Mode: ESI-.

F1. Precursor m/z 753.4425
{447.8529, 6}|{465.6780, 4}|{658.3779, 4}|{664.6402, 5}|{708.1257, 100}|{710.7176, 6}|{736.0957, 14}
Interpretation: Best ion formula, uncertain: C40H65O13-. Much of the strong signal is not assigned to this ion. RT 6036 s. Energy setting: 35.

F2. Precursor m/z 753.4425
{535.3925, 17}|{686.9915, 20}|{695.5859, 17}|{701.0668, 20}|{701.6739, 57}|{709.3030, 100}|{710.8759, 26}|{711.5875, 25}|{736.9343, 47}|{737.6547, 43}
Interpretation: Best ion formula, uncertain: C40H65O13-. Much of the strong signal is not assigned to this ion. RT 6042 s. Energy setting: 35.

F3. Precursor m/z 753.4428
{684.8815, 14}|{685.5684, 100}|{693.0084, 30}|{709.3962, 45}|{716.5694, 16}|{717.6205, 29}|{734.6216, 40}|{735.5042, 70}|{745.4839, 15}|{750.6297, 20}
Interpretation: Best ion formula, uncertain: C40H65O13-. This scan alone may not settle the call. Much of the strong signal is not assigned to this ion. RT 6023 s. Energy setting: 35.

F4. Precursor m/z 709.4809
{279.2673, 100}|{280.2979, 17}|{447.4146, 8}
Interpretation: Best ion formula, uncertain: C40H70O8P-. This scan alone may not settle the call. RT 5987 s. Energy setting: 35.

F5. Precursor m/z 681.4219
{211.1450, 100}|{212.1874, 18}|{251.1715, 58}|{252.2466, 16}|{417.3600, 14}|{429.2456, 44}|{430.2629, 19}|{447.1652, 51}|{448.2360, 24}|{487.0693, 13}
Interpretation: Best ion formula, uncertain: C37H61O11-. This scan alone may not settle the call. Much of the strong signal is not assigned to this ion. RT 5977 s. Energy setting: 35.

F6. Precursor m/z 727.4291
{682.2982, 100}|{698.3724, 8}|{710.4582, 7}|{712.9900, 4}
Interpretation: Best ion formula, uncertain: C38H63O13-. Another ion of the same compound would help confirm this. Much of the strong signal is not assigned to this ion. RT 5982 s. Energy setting: 35.

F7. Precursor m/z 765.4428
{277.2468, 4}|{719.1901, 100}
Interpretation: Best ion formula, uncertain: C41H65O13-. This scan alone may not settle the call. Much of the strong signal is not assigned to this ion. RT 6058 s. Energy setting: 35.

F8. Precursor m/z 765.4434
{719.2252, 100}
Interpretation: Best ion formula, uncertain: C41H65O13-. This scan alone may not settle the call. Much of the strong signal is not assigned to this ion. RT 6050 s. Energy setting: 35.

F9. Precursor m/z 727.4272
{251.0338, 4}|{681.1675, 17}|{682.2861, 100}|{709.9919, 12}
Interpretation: Best ion formula, uncertain: C38H63O13-. Another ion of the same compound would help confirm this. Much of the strong signal is not assigned to this ion. RT 5977 s. Energy setting: 35.

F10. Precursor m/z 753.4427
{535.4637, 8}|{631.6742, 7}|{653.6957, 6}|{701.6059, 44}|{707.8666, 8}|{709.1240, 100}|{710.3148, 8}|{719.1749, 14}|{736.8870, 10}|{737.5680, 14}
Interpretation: Best ion formula, uncertain: C40H65O13-. This scan alone may not settle the call. Much of the strong signal is not assigned to this ion. RT 6047 s. Energy setting: 35.

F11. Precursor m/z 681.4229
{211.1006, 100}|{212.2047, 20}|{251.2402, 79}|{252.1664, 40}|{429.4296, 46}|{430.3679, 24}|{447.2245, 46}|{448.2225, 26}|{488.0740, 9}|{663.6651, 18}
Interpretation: Best ion formula, uncertain: C37H61O11-. This scan alone may not settle the call. Much of the strong signal is not assigned to this ion. RT 5982 s. Energy setting: 35.

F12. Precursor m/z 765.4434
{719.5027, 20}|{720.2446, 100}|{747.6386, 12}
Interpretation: Best ion formula, uncertain: C41H65O13-. This scan alone may not settle the call. Much of the strong signal is not assigned to this ion. RT 6050 s. Energy setting: 35.

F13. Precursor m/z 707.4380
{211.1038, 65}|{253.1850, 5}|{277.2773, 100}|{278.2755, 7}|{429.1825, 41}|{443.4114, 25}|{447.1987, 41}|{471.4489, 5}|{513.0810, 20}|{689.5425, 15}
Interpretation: Best ion formula, uncertain: C39H63O11-. Another ion of the same compound would help confirm this. Much of the strong signal is not assigned to this ion. RT 6036 s. Energy setting: 35.

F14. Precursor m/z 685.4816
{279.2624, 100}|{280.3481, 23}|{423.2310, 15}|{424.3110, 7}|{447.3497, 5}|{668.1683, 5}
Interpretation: Ion formula C38H70O8P-; adduct and structure open. This scan alone may not settle the call. Much of the strong signal is not assigned to this ion. RT 5992 s. Energy setting: 35.

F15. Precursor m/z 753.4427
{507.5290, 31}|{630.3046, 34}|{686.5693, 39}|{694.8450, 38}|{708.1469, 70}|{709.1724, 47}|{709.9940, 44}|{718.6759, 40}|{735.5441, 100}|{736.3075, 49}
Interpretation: Best ion formula, uncertain: C40H65O13-. Much of the strong signal is not assigned to this ion. RT 6031 s. Energy setting: 35.

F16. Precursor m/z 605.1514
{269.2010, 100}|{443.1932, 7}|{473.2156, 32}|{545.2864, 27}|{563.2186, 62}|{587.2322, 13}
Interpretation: Best ion formula, uncertain: C28H29O15-. This scan alone may not settle the call. Much of the strong signal is not assigned to this ion. RT 5986 s. Energy setting: 35.

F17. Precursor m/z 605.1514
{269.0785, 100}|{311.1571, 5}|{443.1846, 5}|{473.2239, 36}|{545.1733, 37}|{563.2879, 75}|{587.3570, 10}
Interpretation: Best ion formula, uncertain: C28H29O15-. Much of the strong signal is not assigned to this ion. RT 6079 s. Energy setting: 35.

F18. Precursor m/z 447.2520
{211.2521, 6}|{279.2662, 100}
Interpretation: Best ion formula, uncertain: C22H40O7P-. This scan alone may not settle the call. Much of the strong signal is not assigned to this ion. RT 6037 s. Energy setting: 35.

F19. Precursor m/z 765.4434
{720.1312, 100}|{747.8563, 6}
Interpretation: Best ion formula, uncertain: C41H65O13-. This scan alone may not settle the call. Much of the strong signal is not assigned to this ion. RT 6055 s. Energy setting: 35.

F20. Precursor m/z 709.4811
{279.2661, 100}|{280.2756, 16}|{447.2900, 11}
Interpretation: Ion formula C40H70O8P-; adduct and structure open. This scan alone may not settle the call. Much of the strong signal is not assigned to this ion. RT 6070 s. Energy setting: 35.

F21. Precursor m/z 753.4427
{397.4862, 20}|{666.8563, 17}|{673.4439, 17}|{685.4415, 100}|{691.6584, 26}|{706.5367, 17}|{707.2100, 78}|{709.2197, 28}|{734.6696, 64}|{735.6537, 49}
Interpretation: Best ion formula, uncertain: C40H65O13-. This scan alone may not settle the call. Much of the strong signal is not assigned to this ion. RT 6031 s. Energy setting: 35.

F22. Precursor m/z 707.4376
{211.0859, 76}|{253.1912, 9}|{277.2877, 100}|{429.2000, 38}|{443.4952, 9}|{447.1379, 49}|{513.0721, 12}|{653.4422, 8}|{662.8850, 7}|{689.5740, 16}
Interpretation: Best ion formula, uncertain: C39H63O11-. Another ion of the same compound would help confirm this. Much of the strong signal is not assigned to this ion. RT 6027 s. Energy setting: 35.

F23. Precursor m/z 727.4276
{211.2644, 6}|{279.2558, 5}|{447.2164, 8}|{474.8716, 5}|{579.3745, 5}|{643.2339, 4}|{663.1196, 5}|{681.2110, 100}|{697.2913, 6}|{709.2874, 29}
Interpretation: Best ion formula, uncertain: C38H63O13-. Another ion of the same compound would help confirm this. Much of the strong signal is not assigned to this ion. RT 5991 s. Energy setting: 35.

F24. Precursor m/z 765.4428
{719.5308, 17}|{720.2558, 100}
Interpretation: Best ion formula, uncertain: C41H65O13-. This scan alone may not settle the call. Much of the strong signal is not assigned to this ion. RT 6058 s. Energy setting: 35.

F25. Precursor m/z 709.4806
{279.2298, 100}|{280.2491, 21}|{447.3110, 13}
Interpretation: Best ion formula, uncertain: C40H70O8P-. Much of the strong signal is not assigned to this ion. RT 5991 s. Energy setting: 35.

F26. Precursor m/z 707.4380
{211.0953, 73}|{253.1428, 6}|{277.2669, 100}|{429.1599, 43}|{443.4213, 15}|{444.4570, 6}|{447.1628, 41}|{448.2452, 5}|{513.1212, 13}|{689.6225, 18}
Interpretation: Best ion formula, uncertain: C39H63O11-. Another ion of the same compound would help confirm this. Much of the strong signal is not assigned to this ion. RT 6032 s. Energy setting: 35.

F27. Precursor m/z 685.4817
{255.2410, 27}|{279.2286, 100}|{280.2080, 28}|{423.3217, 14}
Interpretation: Ion formula C38H70O8P-; adduct and structure open. This scan alone may not settle the call. Much of the strong signal is not assigned to this ion. RT 5996 s. Energy setting: 35.

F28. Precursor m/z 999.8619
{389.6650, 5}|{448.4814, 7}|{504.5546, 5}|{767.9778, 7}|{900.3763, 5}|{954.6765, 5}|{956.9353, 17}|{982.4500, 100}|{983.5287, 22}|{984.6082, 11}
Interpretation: Best ion formula, uncertain: C63H115O8-. This scan alone may not settle the call. Much of the strong signal is not assigned to this ion. RT 6091 s. Energy setting: 35.

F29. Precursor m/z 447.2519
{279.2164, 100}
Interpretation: Best ion formula, uncertain: C22H40O7P-. This scan alone may not settle the call. RT 6027 s. Energy setting: 35.

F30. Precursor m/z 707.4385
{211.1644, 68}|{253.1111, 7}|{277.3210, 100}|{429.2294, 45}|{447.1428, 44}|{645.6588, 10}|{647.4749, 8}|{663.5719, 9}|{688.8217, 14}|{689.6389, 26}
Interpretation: Best ion formula, uncertain: C39H63O11-. Another ion of the same compound would help confirm this. Much of the strong signal is not assigned to this ion. RT 6023 s. Energy setting: 35.

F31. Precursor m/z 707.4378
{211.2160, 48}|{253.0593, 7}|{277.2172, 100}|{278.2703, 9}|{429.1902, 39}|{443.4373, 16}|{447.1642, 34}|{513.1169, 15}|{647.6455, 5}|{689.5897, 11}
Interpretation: Best ion formula, uncertain: C39H63O11-. Another ion of the same compound would help confirm this. Much of the strong signal is not assigned to this ion. RT 6041 s. Energy setting: 35.

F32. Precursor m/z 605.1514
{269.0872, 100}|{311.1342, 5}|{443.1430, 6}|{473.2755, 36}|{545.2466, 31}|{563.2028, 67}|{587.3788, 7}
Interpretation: Best ion formula, uncertain: C28H29O15-. This scan alone may not settle the call. Much of the strong signal is not assigned to this ion. RT 5995 s. Energy setting: 35.

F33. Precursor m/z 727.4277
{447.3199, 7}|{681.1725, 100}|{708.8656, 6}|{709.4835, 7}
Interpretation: Best ion formula, uncertain: C38H63O13-. Another ion of the same compound would help confirm this. Much of the strong signal is not assigned to this ion. RT 5986 s. Energy setting: 35.

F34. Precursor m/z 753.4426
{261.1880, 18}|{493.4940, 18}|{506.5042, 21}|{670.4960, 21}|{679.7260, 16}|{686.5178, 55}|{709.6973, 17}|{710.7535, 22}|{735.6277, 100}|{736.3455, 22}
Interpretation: Best ion formula, uncertain: C40H65O13-. This scan alone may not settle the call. Much of the strong signal is not assigned to this ion. RT 6027 s. Energy setting: 35.

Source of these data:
Listed for the study as a whole: Petroselinum crispum, blank sample
MS platform: LTQ-FT (Thermo Fisher Scientific)
Sample: organism: Petroselinum crispum; treatment: greenhouse grown, 15N labeled; tissue: shoot; cultivar: Paramount
Dataset: LC-MS analysis of parsley
